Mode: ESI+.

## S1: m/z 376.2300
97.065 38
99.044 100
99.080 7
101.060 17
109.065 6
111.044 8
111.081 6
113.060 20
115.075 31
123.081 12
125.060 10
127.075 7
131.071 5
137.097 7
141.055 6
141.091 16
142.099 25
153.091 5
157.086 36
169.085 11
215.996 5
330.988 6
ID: Fragments with one fitting formula: 141.055 C7H9O3+, 137.097 C9H13O+, 125.060 C7H9O2+, 123.081 C8H11O+, 111.081 C7H11O+. It comes off at 2.1 min.

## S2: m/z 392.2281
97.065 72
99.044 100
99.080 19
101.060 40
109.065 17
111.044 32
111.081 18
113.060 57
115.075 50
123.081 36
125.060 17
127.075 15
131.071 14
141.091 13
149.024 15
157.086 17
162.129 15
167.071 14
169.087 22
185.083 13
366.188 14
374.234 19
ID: Ion formula probably C18H34NO8+. (p = 0.64). It comes off at 2.1 min.
Fragment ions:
- 97.065 C6H9O+
- 99.044 C5H7O2+
- 99.080 C6H11O+
- 101.060 C5H9O2+
- 109.065 C7H9O+
- 111.044 C6H7O2+
- 111.081 C7H11O+
- 113.060 C6H9O2+
- 115.075 C6H11O2+
- 123.081 C8H11O+
- 125.060 C7H9O2+
- 127.075 C7H11O2+
- 131.071 C6H11O3+
- 141.091 C8H13O2+
- 149.024 C8H5O3+
- 157.086 C8H13O3+
- 162.129 C11H16N+
- 167.071 C9H11O3+
- 169.087 C9H13O3+
- 185.083 C12H11NO+•

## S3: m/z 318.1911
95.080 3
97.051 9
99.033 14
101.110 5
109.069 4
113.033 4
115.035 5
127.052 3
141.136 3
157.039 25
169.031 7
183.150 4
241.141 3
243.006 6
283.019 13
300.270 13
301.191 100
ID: Composition C15H28NO6+; not identified further. This scan alone may not settle the call. It comes off at 2.3 min.

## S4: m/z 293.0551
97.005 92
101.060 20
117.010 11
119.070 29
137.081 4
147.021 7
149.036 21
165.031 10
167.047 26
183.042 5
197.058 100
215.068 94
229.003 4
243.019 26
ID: Likely inorganic or metal-containing ion. This scan alone may not settle the call. (p = 0.78). It comes off at 2.3 min.

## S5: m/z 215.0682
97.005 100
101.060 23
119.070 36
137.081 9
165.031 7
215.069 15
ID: Ion formula probably C6H16O6P+. Class: Organic phosphonic acids and derivatives. (p = 0.68). It comes off at 2.3 min.
Fragment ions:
- 97.005 CH6O3P+
- 101.060 C5H9O2+
- 119.070 C5H11O3+
- 165.031 C5H10O4P+
- 215.069 C6H16O6P+ precursor

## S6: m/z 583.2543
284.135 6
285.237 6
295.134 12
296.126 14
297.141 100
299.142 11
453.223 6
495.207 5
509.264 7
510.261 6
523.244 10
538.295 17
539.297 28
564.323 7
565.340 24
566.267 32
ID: Composition C33H35N4O6+; not identified further. This scan alone may not settle the call. It comes off at 2.4 min.

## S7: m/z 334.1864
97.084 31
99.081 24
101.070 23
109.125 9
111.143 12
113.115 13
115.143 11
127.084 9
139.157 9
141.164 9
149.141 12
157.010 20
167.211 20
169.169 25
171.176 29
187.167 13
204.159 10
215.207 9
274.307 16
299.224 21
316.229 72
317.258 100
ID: Fragments with one fitting formula: 149.141 C5H17N4O+, 141.164 C10H21+, 99.081 C6H11O+. It comes off at 2.4 min.

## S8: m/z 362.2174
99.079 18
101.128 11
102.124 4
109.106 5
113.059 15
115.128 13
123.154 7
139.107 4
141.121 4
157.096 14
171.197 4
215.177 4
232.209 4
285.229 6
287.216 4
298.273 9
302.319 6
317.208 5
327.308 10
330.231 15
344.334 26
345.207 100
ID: Composition C17H32NO7+; not identified further. This scan alone may not settle the call. It comes off at 2.5 min.

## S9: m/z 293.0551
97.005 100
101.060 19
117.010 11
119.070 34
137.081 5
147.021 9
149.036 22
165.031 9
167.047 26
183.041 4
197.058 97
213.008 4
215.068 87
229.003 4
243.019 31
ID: Likely inorganic or metal-containing ion. This scan alone may not settle the call. (p = 0.78). It comes off at 2.5 min.

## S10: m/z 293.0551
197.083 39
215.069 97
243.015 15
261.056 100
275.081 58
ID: Likely inorganic or metal-containing ion. This scan alone may not settle the call. (p = 0.78). It comes off at 2.5 min.

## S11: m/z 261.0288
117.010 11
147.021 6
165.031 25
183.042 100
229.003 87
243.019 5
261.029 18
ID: Likely metal adduct ion. (p = 0.72). It comes off at 2.5 min.

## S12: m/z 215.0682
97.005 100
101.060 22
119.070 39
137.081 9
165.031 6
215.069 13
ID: Ion formula probably C6H16O6P+. Class: Organic phosphonic acids and derivatives. (p = 0.68). It comes off at 2.5 min.
Fragment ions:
- 97.005 CH6O3P+
- 101.060 C5H9O2+
- 119.070 C5H11O3+
- 165.031 C5H10O4P+
- 215.069 C6H16O6P+ precursor

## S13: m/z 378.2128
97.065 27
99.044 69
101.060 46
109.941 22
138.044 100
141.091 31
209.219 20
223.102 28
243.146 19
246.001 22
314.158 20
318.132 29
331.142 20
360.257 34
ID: Ion formula probably C17H32NO8+. Another ion of the same compound would help confirm this. It comes off at 2.6 min.

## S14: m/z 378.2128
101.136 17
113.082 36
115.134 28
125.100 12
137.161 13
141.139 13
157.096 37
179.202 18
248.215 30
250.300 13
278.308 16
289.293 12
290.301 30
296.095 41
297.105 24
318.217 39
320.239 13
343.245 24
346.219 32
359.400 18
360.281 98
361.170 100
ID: Ion formula probably C17H32NO8+. Another ion of the same compound would help confirm this. It comes off at 2.6 min.

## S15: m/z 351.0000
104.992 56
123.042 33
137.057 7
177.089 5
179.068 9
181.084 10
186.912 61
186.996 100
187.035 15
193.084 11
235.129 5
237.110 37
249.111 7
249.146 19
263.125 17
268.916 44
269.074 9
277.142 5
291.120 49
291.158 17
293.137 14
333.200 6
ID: Reads as salt cluster ion (C8H12O8Na5+). This scan alone may not settle the call. (p = 0.91). It comes off at 2.7 min.

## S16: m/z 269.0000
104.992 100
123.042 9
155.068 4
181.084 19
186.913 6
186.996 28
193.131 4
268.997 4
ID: Reads as salt cluster ion (C6H9O6Na4+). This scan alone may not settle the call. (p = 0.93). It comes off at 2.8 min.

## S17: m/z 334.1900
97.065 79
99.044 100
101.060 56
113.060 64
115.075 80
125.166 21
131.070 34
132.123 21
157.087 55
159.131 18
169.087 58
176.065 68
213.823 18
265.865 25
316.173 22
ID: Fragments with one fitting formula: 169.087 C9H13O3+, 157.087 C8H13O3+, 113.060 C6H9O2+. It comes off at 2.8 min.

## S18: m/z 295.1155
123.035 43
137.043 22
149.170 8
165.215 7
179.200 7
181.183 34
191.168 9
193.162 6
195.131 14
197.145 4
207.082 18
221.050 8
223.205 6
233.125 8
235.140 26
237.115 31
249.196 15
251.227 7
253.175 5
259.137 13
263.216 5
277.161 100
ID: Ion formula probably C13H20NaO6+. Another ion of the same compound would help confirm this. It comes off at 2.8 min.

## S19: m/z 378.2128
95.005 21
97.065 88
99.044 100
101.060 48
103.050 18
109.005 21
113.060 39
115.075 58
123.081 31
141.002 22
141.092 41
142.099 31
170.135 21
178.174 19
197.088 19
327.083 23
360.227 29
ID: Fragments with one fitting formula: 141.092 C8H13O2+, 103.050 C3H7N2O2+. It comes off at 2.8 min.

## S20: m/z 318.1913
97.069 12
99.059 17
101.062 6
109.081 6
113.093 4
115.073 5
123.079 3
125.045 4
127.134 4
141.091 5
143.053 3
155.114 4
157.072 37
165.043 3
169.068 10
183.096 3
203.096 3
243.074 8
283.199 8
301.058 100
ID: Composition C15H28NO6+; not identified further. This scan alone may not settle the call. Some main peaks are unassigned, so the spectrum may be mixed. It comes off at 2.9 min.

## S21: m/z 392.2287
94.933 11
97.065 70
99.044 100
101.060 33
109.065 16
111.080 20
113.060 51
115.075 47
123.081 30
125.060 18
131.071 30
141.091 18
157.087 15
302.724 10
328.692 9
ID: Ion formula probably C18H34NO8+. (p = 0.64). It comes off at 2.9 min.
Fragment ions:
- 97.065 C6H9O+
- 99.044 C5H7O2+
- 101.060 C5H9O2+
- 109.065 C7H9O+
- 111.080 C7H11O+
- 113.060 C6H9O2+
- 115.075 C6H11O2+
- 123.081 C8H11O+
- 125.060 C7H9O2+
- 131.071 C6H11O3+
- 141.091 C8H13O2+
- 157.087 C8H13O3+

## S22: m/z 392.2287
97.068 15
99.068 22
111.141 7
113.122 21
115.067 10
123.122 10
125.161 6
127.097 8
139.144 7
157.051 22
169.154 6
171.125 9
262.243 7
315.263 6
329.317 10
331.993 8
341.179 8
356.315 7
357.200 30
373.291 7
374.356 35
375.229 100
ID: Ion formula probably C19H30N5O4+. This scan alone may not settle the call. It comes off at 2.9 min.

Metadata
Organism: Homo sapiens
Instrument: LTQ Velos ETD
Method: LC-MS/MS lipidomics, positive mode
Material: blood plasma
Study: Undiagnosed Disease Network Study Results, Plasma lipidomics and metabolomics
